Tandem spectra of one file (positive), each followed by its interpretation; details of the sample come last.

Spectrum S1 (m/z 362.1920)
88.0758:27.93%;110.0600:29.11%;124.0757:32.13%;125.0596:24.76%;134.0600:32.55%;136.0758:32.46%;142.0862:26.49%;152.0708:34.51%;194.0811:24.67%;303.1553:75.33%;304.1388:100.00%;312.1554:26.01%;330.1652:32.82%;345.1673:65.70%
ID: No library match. No formula scored well. Precursor loses CH4O to 330.1652. By mass alone: 152.0708 C8H10NO2+, 142.0862 C7H12NO2+, 136.0758 C8H10NO+, 125.0596 C7H9O2+, 124.0757 C7H10NO+, 110.0600 C6H8NO+, 88.0758 C4H10NO+. Retention time: 0.9 min.

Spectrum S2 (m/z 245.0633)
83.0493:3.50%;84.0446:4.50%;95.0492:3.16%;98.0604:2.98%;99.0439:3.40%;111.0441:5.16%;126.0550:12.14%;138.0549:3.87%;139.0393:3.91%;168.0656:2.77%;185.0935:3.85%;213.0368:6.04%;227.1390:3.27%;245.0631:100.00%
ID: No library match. No formula scored well. Precursor loses CH4O to 213.0368. By mass alone: 168.0656 C8H10NO3+, 138.0549 C7H8NO2+, 126.0550 C6H8NO2+, 99.0439 C5H7O2+, 98.0604 C5H8NO+, 95.0492 C6H7O+, 84.0446 C4H6NO+, 83.0493 C5H7O+. Retention time: 1.0 min.

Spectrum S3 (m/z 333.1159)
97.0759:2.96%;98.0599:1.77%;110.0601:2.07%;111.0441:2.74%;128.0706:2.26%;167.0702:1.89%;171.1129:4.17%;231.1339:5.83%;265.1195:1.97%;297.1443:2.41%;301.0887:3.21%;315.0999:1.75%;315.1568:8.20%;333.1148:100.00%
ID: Ion formula probably C12H22NaO9+. A better scan would help confirm this. Retention time: 1.0 min.

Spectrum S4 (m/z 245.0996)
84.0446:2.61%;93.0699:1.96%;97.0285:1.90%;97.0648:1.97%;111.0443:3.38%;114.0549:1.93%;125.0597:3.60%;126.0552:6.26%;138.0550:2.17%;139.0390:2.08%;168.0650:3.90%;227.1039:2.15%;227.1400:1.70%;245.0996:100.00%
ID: Ion formula probably C9H18NaO6+. A better scan would help confirm this. Retention time: 1.0 min.

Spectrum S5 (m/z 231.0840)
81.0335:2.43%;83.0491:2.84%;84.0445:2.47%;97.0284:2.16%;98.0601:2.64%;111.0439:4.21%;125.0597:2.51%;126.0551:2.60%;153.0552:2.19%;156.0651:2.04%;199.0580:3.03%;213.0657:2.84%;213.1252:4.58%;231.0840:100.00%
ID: Ion formula probably C8H16NaO6+. A better scan would help confirm this. Retention time: 1.0 min.

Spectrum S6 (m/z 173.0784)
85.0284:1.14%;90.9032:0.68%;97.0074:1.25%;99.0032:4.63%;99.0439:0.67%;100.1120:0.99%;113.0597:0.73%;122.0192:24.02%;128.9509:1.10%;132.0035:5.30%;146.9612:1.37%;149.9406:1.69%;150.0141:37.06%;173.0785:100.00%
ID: Ion formula probably C6H14NaO4+. A better scan would help confirm this. Retention time: 1.0 min.

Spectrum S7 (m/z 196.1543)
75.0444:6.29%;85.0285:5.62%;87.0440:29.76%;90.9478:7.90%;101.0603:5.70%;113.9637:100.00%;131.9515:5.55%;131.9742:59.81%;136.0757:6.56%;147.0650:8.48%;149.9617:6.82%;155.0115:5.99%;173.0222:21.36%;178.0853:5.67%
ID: Reads as inorganic or metal-containing ion. A better scan would help confirm this. Confidence 0.78. Retention time: 1.0 min.

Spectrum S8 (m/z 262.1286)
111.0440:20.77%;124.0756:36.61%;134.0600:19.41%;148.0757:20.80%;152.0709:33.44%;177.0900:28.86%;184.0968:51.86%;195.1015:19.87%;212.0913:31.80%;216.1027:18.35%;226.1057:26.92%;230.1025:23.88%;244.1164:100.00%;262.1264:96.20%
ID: The ion is C11H20NO6+. Confidence 1.00. Retention time: 1.1 min.
Fragment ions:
  262.1264: precursor
  230.1025: C10H16NO5+ (CH4O lost)
  212.0913: C10H14NO4+ (CH6O2 lost)
  184.0968: C9H14NO3+ (C2H6O3 lost)
  152.0709: C8H10NO2+ (C3H10O4 lost)
  148.0757: C9H10NO+ (C2H10O5 lost)
  134.0600: C8H8NO+ (C3H12O5 lost)
  124.0756: C7H10NO+ (C4H10O5 lost)
  111.0440: C6H7O2+ (C5H13NO4 lost)

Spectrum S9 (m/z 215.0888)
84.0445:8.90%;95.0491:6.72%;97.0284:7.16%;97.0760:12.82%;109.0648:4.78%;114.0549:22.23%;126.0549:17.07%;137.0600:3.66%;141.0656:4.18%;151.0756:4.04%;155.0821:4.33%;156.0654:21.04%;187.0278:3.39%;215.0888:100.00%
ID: Ion formula probably C8H16NaO5+. A better scan would help confirm this. Retention time: 1.1 min.

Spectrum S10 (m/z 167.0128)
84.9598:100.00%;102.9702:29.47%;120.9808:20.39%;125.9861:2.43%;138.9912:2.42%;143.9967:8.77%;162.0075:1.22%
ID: Reads as inorganic or metal-containing ion. Confidence 0.80. Retention time: 1.1 min.

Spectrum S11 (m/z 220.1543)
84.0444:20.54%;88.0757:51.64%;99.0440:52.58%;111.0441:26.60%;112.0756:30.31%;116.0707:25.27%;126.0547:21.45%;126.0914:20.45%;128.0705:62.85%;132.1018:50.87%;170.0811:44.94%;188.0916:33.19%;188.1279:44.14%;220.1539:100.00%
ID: Likely formula C10H21NO4 ([M+H]+, ion C10H22NO4+). Confidence 0.75. Retention time: 1.3 min.
Fragment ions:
  220.1539: precursor
  188.1279: C9H18NO3+ (CH4O lost)
  132.1018: C6H14NO2+ (C4H8O2 lost)
  126.0914: C7H12NO+ (C3H10O3 lost)
  116.0707: C5H10NO2+ (C5H12O2 lost)
  112.0756: C6H10NO+ (C4H12O3 lost)
  111.0441: C6H7O2+ (C4H15NO2 lost)
  99.0440: C5H7O2+ (C5H15NO2 lost)
  88.0757: C4H10NO+ (C6H12O3 lost)
  84.0444: C4H6NO+ (C6H16O3 lost)

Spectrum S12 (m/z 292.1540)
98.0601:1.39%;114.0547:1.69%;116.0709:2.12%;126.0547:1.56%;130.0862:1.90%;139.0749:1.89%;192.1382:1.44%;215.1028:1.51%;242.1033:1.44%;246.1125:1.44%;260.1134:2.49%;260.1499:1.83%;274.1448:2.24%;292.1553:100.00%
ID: Likely formula C16H21NO4 ([M+H]+, ion C16H22NO4+). Confidence 0.76. Retention time: 1.3 min.
Fragment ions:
  292.1553: precursor
  246.1125: C14H16NO3+ (C2H6O lost)
  192.1382: C12H18NO+ (C4H4O3 lost)
  139.0749: C8H11O2+ (C8H11NO2 lost)
  130.0862: C6H12NO2+ (C10H10O2 lost)
  126.0547: C6H8NO2+ (C10H14O2 lost)
  116.0709: C5H10NO2+ (C11H12O2 lost)
  114.0547: C5H8NO2+ (C11H14O2 lost)
  98.0601: C5H8NO+ (C11H14O3 lost)

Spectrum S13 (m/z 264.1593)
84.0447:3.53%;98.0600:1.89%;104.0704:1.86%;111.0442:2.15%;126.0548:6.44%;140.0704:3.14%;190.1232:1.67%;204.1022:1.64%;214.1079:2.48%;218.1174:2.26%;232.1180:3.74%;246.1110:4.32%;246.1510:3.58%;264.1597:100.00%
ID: Ion formula probably C15H22NO3+. Confidence 0.75. Retention time: 1.4 min.
Fragment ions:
  264.1597: precursor
  218.1174: C13H16NO2+ (C2H6O lost)
  204.1022: C12H14NO2+ (C3H8O lost)
  190.1232: C12H16NO+ (C3H6O2 lost)
  140.0704: C7H10NO2+ (C8H12O lost)
  126.0548: C6H8NO2+ (C9H14O lost)
  111.0442: C6H7O2+ (C9H15NO lost)
  104.0704: C4H10NO2+ (C11H12O lost)
  98.0600: C5H8NO+ (C10H14O2 lost)
  84.0447: C4H6NO+ (C11H16O2 lost)

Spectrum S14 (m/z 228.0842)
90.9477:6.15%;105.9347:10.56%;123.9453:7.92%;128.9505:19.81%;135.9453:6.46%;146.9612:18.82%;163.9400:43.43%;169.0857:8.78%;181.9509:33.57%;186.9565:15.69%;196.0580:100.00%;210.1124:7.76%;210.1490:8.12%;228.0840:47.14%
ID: Ion formula probably C8H15NNaO5+. Retention time: 1.4 min.

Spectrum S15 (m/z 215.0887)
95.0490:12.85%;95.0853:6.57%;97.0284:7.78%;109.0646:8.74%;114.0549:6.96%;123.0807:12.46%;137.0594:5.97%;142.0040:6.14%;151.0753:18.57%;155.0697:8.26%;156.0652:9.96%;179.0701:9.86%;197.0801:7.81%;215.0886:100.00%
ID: Ion formula probably C8H16NaO5+. A better scan would help confirm this. Confidence 0.74. Retention time: 1.5 min.
Fragment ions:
  215.0886: precursor
  155.0697: C8H11O3+ (H5NaO2 lost)
  137.0594: C8H9O2+ (H7NaO3 lost)
  123.0807: C8H11O+ (H5NaO4 lost)
  109.0646: C7H9O+ (CH7NaO4 lost)
  97.0284: C5H5O2+ (C3H11NaO3 lost)
  95.0853: C7H11+ (CH5NaO5 lost)
  95.0490: C6H7O+ (C2H9NaO4 lost)

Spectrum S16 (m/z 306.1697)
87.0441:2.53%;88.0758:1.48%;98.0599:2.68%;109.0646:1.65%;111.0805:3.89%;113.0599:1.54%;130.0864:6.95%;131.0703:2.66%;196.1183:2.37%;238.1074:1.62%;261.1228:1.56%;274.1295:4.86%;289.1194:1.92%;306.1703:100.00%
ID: Likely formula C17H23NO4 ([M+H]+, ion C17H24NO4+). Confidence 0.79. Retention time: 1.5 min.
Fragment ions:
  306.1703: precursor
  238.1074: C12H16NO4+ (C5H8 lost)
  131.0703: C6H11O3+ (C11H13NO lost)
  130.0864: C6H12NO2+ (C11H12O2 lost)
  113.0599: C6H9O2+ (C11H15NO2 lost)
  111.0805: C7H11O+ (C10H13NO3 lost)
  109.0646: C7H9O+ (C10H15NO3 lost)
  98.0599: C5H8NO+
  88.0758: C4H10NO+
  87.0441: C4H7O2+

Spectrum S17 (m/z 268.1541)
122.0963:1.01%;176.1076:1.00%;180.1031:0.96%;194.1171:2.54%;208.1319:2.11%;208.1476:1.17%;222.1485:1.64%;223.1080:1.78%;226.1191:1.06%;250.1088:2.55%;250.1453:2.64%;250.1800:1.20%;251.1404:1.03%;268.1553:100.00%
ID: Ion formula probably C14H22NO4+. Retention time: 1.5 min.

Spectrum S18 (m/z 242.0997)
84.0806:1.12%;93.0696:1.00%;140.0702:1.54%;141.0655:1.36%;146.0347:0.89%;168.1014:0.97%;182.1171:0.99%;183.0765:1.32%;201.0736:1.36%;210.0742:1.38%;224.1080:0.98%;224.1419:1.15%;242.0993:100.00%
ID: Ion formula probably C9H17NNaO5+. A better scan would help confirm this. Confidence 0.75. Retention time: 1.5 min.
Fragment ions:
  242.0993: precursor
  210.0742: C8H13NNaO4+ (CH4O lost)
  201.0736: C7H14NaO5+ (C2H3N lost)
  168.1014: C9H14NO2+ (H3NaO3 lost)
  140.0702: C7H10NO2+ (C2H7NaO3 lost)
  93.0696: C7H9+ (C2H8NNaO5 lost)
  84.0806: C5H10N+ (C4H7NaO5 lost)

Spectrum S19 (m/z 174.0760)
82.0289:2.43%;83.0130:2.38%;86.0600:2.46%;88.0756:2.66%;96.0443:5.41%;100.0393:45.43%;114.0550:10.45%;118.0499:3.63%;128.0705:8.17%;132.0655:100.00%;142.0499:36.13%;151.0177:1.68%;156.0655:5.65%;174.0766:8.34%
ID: Likely formula C7H11NO4 ([M+H]+, ion C7H12NO4+). Confidence 0.89. Retention time: 1.5 min.
Fragment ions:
  174.0766: precursor
  156.0655: C7H10NO3+ (H2O lost)
  142.0499: C6H8NO3+ (CH4O lost)
  132.0655: C5H10NO3+ (C2H2O lost)
  128.0705: C6H10NO2+ (CH2O2 lost)
  114.0550: C5H8NO2+ (C2H4O2 lost)
  100.0393: C4H6NO2+ (C3H6O2 lost)
  96.0443: C5H6NO+ (C2H6O3 lost)

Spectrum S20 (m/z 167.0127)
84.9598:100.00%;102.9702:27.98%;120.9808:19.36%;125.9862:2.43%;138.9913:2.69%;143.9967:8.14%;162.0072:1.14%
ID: Reads as inorganic or metal-containing ion. Confidence 0.80. Retention time: 1.7 min.

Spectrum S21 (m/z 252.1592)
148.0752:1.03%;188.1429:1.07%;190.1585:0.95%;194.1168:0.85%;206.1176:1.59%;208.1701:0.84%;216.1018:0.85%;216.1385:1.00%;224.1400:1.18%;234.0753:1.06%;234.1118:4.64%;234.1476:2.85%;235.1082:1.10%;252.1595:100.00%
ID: The ion is C14H22NO3+. Confidence 0.97. Retention time: 1.8 min.
Fragment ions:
  252.1595: precursor
  224.1400: C13H20O3+•
  216.1385: C14H18NO+ (2 H2O lost)
  208.1701: C13H22NO+ (CO2 lost)
  206.1176: C12H16NO2+ (C2H6O lost)
  194.1168: C11H16NO2+ (C3H6O lost)
  190.1585: C13H20N+ (CH2O3 lost)
  188.1429: C13H18N+ (CH2O2 + H2O lost)
  148.0752: C9H10NO+ (C5H12O2 lost)

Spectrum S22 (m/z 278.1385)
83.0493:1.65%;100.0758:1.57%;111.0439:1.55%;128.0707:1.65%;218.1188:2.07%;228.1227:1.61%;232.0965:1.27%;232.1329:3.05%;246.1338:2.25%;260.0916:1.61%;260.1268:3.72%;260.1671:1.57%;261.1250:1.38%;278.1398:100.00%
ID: The ion is C15H20NO4+. Confidence 0.98. Retention time: 1.8 min.
Fragment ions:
  278.1398: precursor
  232.1329: C14H18NO2+ (CH2O2 lost)
  232.0965: C13H14NO3+ (C2H6O lost)
  228.1227: C11H18NO4+ (C4H2 lost)
  128.0707: C6H10NO2+ (C9H10O2 lost)
  111.0439: C6H7O2+ (C9H13NO2 lost)
  100.0758: C5H10NO+ (C10H10O3 lost)
  83.0493: C5H7O+ (C10H13NO3 lost)

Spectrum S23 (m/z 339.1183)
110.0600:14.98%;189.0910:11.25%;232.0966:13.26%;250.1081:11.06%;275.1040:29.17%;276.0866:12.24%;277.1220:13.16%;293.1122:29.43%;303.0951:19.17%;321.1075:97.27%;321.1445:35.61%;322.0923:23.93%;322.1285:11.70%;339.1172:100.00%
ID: Likely formula C15H18N2O7 ([M+H]+, ion C15H19N2O7+). Confidence 0.84. Retention time: 1.8 min.
Fragment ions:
  339.1172: precursor
  322.0923: C15H16NO7+ (NH3 lost)
  321.1075: C15H17N2O6+ (H2O lost)
  293.1122: C14H17N2O5+ (CH2O2 lost)
  276.0866: C14H14NO5+ (CH5NO2 lost)
  250.1081: C13H16NO4+ (C2H3NO3 lost)
  232.0966: C13H14NO3+ (C2H5NO4 lost)
  189.0910: C12H13O2+ (C3H6N2O5 lost)
  110.0600: C6H8NO+

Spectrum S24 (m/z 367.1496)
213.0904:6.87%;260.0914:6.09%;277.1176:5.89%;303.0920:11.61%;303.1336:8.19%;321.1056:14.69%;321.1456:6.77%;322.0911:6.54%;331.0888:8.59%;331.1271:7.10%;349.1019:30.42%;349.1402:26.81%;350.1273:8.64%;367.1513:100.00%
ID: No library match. No formula scored well. Precursor loses H2O to 349.1402, C2H7N to 322.0911, CH2O2 + H2O to 303.1336. Retention time: 1.8 min.

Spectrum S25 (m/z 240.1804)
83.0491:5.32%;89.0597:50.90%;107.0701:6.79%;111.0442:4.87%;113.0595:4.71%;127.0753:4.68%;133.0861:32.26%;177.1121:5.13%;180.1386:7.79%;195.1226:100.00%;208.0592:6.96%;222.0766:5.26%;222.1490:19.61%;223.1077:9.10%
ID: Likely formula C10H22O5 ([M+NH4]+, ion C10H26NO5+). Confidence 0.89. Retention time: 1.8 min.
Possible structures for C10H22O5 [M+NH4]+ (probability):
  3,6,9,12-Tetraoxatetradecan-1-ol, CCOCCOCCOCCOCCO: 0.43
  none of these: 0.57
Fragment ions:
  195.1226: C8H19O5+ (C2H7N lost)
  177.1121: C8H17O4+ (C2H9NO lost)
  127.0753: C7H11O2+ (C3H15NO3 lost)
  113.0595: C6H9O2+ (C4H17NO3 lost)
  111.0442: C6H7O2+ (C4H19NO3 lost)
  107.0701: C4H11O3+ (C6H15NO2 lost)
  89.0597: C4H9O2+ (C6H17NO3 lost)
  83.0491: C5H7O+ (C5H19NO4 lost)

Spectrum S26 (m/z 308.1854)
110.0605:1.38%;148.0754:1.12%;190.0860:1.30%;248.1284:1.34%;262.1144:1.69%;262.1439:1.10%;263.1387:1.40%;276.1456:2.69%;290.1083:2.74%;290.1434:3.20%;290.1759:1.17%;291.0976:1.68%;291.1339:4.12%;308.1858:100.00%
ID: Ion formula probably C17H26NO4+. Confidence 0.78. Retention time: 1.9 min.
Fragment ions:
  308.1858: precursor
  290.1759: C17H24NO3+ (H2O lost)
  262.1439: C15H20NO3+ (C2H6O lost)
  248.1284: C14H18NO3+ (C3H8O lost)
  190.0860: C11H12NO2+ (C6H14O2 lost)
  148.0754: C9H10NO+ (C8H16O3 lost)
  110.0605: C6H8NO+ (C11H18O3 lost)

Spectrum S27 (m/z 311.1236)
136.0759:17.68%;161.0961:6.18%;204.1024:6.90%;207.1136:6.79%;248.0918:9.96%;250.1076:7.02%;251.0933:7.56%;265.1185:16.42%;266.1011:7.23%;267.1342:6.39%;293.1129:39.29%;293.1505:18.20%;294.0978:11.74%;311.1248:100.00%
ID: Tentatively NC(=O)CCC(NC(Cc1ccc(O)cc1)C(=O)O)C(=O)O or a related isomer (C14H18N2O6, [M+H]+). Confidence 0.53. Retention time: 1.9 min.
Possible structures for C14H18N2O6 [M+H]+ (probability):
  NC(=O)CCC(NC(Cc1ccc(O)cc1)C(=O)O)C(=O)O: 0.17
  none of these: 0.83
Fragment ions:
  311.1248: precursor
  294.0978: C14H16NO6+ (NH3 lost)
  293.1129: C14H17N2O5+ (H2O lost)
  267.1342: C13H19N2O4+ (CO2 lost)
  265.1185: C13H17N2O4+ (CH2O2 lost)
  250.1076: C13H16NO4+ (CH3NO2 lost)
  248.0918: C13H14NO4+ (CH5NO2 lost)
  207.1136: C11H15N2O2+ (C3H4O4 lost)
  204.1024: C12H14NO2+ (C2H5NO4 lost)
  161.0961: C11H13O+ (C3H6N2O5 lost)
  136.0759: C8H10NO+ (C6H9NO5 lost)

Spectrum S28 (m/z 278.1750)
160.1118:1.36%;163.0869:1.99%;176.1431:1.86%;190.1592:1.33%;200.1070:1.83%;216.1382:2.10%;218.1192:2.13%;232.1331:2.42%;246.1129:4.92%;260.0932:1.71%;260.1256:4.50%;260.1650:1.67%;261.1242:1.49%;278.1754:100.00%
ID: Ion formula probably C16H24NO3+. Confidence 0.89. Retention time: 1.9 min.
Fragment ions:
  278.1754: precursor
  260.1650: C16H22NO2+ (H2O lost)
  232.1331: C14H18NO2+ (C2H6O lost)
  216.1382: C14H18NO+ (C2H6O2 lost)
  200.1070: C13H14NO+ (C3H10O2 lost)
  190.1592: C13H20N+ (C3H4O3 lost)
  176.1431: C12H18N+ (C4H6O3 lost)
  160.1118: C11H14N+ (C5H10O3 lost)

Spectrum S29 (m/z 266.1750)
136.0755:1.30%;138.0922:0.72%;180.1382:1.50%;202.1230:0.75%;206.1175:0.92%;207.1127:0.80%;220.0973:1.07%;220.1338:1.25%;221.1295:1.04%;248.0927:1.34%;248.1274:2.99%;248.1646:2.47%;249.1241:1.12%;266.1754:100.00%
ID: The ion is C15H24NO3+. Confidence 0.98. Retention time: 2.0 min.
Fragment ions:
  266.1754: precursor
  248.1646: C15H22NO2+ (H2O lost)
  220.1338: C13H18NO2+ (C2H6O lost)
  206.1175: C12H16NO2+ (C3H8O lost)
  202.1230: C13H16NO+ (C2H8O2 lost)
  180.1382: C11H18NO+ (C4H6O2 lost)
  138.0922: C8H12NO+ (C7H12O2 lost)
  136.0755: C8H10NO+ (C7H14O2 lost)

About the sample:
Source given for the study: environmental samples
Mass spectrometer: Q Exactive
Study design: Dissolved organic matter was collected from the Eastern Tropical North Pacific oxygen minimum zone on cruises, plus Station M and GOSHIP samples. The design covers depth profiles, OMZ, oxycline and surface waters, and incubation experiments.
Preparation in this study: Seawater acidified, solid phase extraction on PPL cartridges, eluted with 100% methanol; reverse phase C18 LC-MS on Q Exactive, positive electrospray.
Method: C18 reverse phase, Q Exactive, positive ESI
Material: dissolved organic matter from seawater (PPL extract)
Extract: solid phase extraction (PPL), methanol
Title: Lab ETNP 2017 and 2018
Tags: DOM, marine metabolomes
